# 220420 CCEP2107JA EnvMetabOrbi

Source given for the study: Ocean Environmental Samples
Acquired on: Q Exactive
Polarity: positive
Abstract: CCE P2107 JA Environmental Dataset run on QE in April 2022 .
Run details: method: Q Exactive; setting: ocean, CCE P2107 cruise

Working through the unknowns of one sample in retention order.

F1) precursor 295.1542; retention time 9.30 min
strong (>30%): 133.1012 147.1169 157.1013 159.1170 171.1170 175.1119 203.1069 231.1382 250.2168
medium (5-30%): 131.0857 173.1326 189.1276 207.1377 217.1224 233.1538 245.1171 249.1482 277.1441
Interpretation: C16H23O5+; most likely C16H22O5 as [M+H]+. No structure assigned.
Annotated peaks: 131.0857 C10H11+; 133.1012 C10H13+; 147.1169 C11H15+; 157.1013 C12H13+; 159.1170 C12H15+; 171.1170 C13H15+; 173.1326 C13H17+; 175.1119 C12H15O+; 189.1276 C13H17O+; 203.1069 C13H15O2+ (loss of C3H8O3); 207.1377 C13H19O2+ (loss of C3H4O3); 217.1224 C14H17O2+ (loss of C2H6O3); 231.1382 C15H19O2+ (loss of CH2O2 + H2O); 233.1538 C15H21O2+ (loss of CH2O3); 245.1171 C15H17O3+ (loss of CH6O2); 249.1482 C15H21O3+ (loss of CH2O2); 277.1441 C16H21O4+ (loss of H2O)

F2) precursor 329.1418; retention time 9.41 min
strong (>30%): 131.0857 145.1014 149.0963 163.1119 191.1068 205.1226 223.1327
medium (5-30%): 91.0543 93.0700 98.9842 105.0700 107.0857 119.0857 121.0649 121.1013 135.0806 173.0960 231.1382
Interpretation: Formula candidates: C19H22ClN2O+, score 0.62; C16H25O5S+, score 0.16. The first would be C19H21ClN2O as [M+H]+. Assuming C19H22ClN2O+: main product ions: 173.0960 C12H13O+, 163.1119 C11H15O+, 149.0963 C10H13O+, 145.1014 C11H13+, 135.0806 C9H11O+, 131.0857 C10H11+, 121.1013 C9H13+, 121.0649 C8H9O+, 119.0857 C9H11+, 107.0857 C8H11+, 105.0700 C8H9+, 93.0700 C7H9+, 91.0543 C7H7+. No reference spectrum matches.

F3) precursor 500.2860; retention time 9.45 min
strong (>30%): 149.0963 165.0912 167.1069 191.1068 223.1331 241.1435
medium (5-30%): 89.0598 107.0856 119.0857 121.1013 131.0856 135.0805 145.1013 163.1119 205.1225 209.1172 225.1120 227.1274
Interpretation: Formula candidates: C25H42NO9+, score 0.76. The first would be C25H38O9 as [M+NH4]+. Assuming C25H42NO9+: main product ions: 241.1435 C13H21O4+, 227.1274 C12H19O4+, 225.1120 C12H17O4+, 223.1331 C13H19O3+, 209.1172 C12H17O3+, 205.1225 C13H17O2+, 191.1068 C12H15O2+, 167.1069 C10H15O2+, 165.0912 C10H13O2+, 163.1119 C11H15O+, 149.0963 C10H13O+, 145.1013 C11H13+, 135.0805 C9H11O+, 131.0856 C10H11+, 121.1013 C9H13+, 119.0857 C9H11+, 107.0856 C8H11+, 89.0598 C4H9O2+. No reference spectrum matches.

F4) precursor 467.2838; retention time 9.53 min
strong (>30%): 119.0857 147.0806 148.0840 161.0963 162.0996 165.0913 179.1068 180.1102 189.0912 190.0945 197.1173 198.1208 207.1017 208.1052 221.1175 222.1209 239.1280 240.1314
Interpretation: C25H40NO7+; most likely C25H36O7 as [M+NH4]+. No structure assigned. What was isolated is the M+1 isotope of that ion.

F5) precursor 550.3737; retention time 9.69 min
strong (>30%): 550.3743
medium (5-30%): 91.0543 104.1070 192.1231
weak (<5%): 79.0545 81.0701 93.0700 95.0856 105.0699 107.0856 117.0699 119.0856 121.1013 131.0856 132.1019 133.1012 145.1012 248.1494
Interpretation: Ion formula probably C31H52NO7+.
Annotated peaks: 79.0545 C6H7+; 81.0701 C6H9+; 91.0543 C7H7+; 93.0700 C7H9+; 95.0856 C7H11+; 104.1070 C5H14NO+; 105.0699 C8H9+; 107.0856 C8H11+; 117.0699 C9H9+; 119.0856 C9H11+; 121.1013 C9H13+; 131.0856 C10H11+; 132.1019 C6H14NO2+; 133.1012 C10H13+; 145.1012 C11H13+; 192.1231 C8H18NO4+; 248.1494 C11H22NO5+; 550.3743 C31H52NO7+ precursor

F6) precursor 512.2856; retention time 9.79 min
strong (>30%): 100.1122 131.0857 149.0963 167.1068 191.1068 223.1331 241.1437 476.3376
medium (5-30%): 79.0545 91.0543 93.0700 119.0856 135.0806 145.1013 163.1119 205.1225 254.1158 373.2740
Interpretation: Ion formula probably C26H42NO9+.
Annotated peaks: 79.0545 C6H7+; 91.0543 C7H7+; 93.0700 C7H9+; 119.0856 C9H11+; 131.0857 C10H11+; 135.0806 C9H11O+; 145.1013 C11H13+; 149.0963 C10H13O+; 163.1119 C11H15O+; 167.1068 C10H15O2+; 191.1068 C12H15O2+; 205.1225 C13H17O2+; 223.1331 C13H19O3+; 241.1437 C13H21O4+; 254.1158 C13H18O5+•; 373.2740 C24H37O3+

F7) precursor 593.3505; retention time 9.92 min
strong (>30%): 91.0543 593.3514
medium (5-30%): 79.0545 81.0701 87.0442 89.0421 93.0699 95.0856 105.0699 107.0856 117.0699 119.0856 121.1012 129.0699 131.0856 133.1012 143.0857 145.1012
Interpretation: Ion formula probably C32H50NO9+. What was isolated is the M+1 isotope of that ion.

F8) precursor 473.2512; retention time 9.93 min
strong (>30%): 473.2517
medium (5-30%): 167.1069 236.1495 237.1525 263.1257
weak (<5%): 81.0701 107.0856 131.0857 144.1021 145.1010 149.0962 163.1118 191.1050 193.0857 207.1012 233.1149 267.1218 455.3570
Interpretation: Ion formula probably C25H38NaO7+.
Annotated peaks: 81.0701 C6H9+; 107.0856 C8H11+; 131.0857 C10H11+; 145.1010 C11H13+; 149.0962 C10H13O+; 163.1118 C11H15O+; 167.1069 C10H15O2+; 191.1050 C10H16NaO2+; 193.0857 C11H13O3+; 207.1012 C12H15O3+; 233.1149 C12H18NaO3+; 263.1257 C13H20NaO4+; 473.2517 C25H38NaO7+ precursor

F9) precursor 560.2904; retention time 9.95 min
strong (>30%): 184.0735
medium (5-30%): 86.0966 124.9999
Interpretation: Formula candidates: C27H48NO7P2+, score 0.54. The first would be C27H47NO7P2 as [M+H]+. Assuming C27H48NO7P2+: main product ions: 184.0735 C5H15NO4P+, 124.9999 C2H6O4P+, 86.0966 C5H12N+. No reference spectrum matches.

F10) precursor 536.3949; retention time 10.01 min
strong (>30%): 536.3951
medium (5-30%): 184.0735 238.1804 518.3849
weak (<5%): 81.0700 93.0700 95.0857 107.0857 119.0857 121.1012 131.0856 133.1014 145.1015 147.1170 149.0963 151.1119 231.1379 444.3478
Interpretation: Precursor loses H2O to 518.3849. Fragments with one fitting formula: 151.1119 C10H15O+, 149.0963 C10H13O+, 147.1170 C11H15+, 145.1015 C11H13+, 133.1014 C10H13+, 131.0856 C10H11+, 121.1012 C9H13+, 119.0857 C9H11+, 107.0857 C8H11+, 95.0857 C7H11+, 93.0700 C7H9+, 81.0700 C6H9+. No formula scored well. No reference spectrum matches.

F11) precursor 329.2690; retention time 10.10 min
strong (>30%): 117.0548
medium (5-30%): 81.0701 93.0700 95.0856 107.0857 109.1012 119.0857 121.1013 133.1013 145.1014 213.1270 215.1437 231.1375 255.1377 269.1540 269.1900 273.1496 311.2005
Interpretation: Ion formula probably C19H37O4+.
Annotated peaks: 81.0701 C6H9+; 93.0700 C7H9+; 95.0856 C7H11+; 107.0857 C8H11+; 109.1012 C8H13+; 117.0548 C5H9O3+; 119.0857 C9H11+; 121.1013 C9H13+; 133.1013 C10H13+; 145.1014 C11H13+

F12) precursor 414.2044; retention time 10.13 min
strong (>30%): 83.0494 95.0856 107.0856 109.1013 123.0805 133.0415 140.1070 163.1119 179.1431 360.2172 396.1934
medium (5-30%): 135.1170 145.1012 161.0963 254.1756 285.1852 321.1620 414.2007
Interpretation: Ion formula probably C21H33ClNO5+.
Annotated peaks: 83.0494 C5H7O+; 95.0856 C7H11+; 107.0856 C8H11+; 109.1013 C8H13+; 123.0805 C8H11O+; 133.0415 C6H10ClO+; 135.1170 C10H15+; 140.1070 C8H14NO+; 145.1012 C11H13+; 161.0963 C11H13O+; 163.1119 C11H15O+; 179.1431 C12H19O+; 254.1756 C14H24NO3+; 285.1852 C19H25O2+; 321.1620 C19H26ClO2+ (loss of C2H7NO3); 360.2172 C21H30NO4+ (loss of H3ClO); 396.1934 C21H31ClNO4+ (loss of H2O); 414.2007 C21H33ClNO5+ precursor

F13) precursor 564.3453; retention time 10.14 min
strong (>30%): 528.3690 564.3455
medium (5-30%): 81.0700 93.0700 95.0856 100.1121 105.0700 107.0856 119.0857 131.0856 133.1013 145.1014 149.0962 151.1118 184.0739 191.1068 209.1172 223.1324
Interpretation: Precursor loses HCl to 528.3690. Fragments with one fitting formula: 151.1118 C10H15O+, 149.0962 C10H13O+, 145.1014 C11H13+, 133.1013 C10H13+, 131.0856 C10H11+, 119.0857 C9H11+, 107.0856 C8H11+, 105.0700 C8H9+, 100.1121 C6H14N+, 95.0856 C7H11+, 93.0700 C7H9+, 81.0700 C6H9+. No formula scored well. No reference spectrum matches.

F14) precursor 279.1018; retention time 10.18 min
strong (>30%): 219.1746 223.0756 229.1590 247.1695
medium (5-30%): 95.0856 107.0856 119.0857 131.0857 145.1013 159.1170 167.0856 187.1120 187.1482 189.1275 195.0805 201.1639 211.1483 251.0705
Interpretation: C18H15O3+; most likely C18H14O3 as [M+H]+. No structure assigned. Some main peaks are unassigned, so the spectrum may be mixed.

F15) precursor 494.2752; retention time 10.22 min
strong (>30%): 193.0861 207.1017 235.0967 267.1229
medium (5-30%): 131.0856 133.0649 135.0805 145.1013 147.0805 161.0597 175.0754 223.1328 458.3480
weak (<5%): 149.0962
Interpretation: Ion formula probably C26H40NO8+.
Annotated peaks: 131.0856 C10H11+; 133.0649 C9H9O+; 135.0805 C9H11O+; 145.1013 C11H13+; 147.0805 C10H11O+; 149.0962 C10H13O+; 161.0597 C10H9O2+; 175.0754 C11H11O2+; 193.0861 C11H13O3+; 207.1017 C12H15O3+; 223.1328 C13H19O3+; 235.0967 C13H15O4+; 267.1229 C14H19O5+
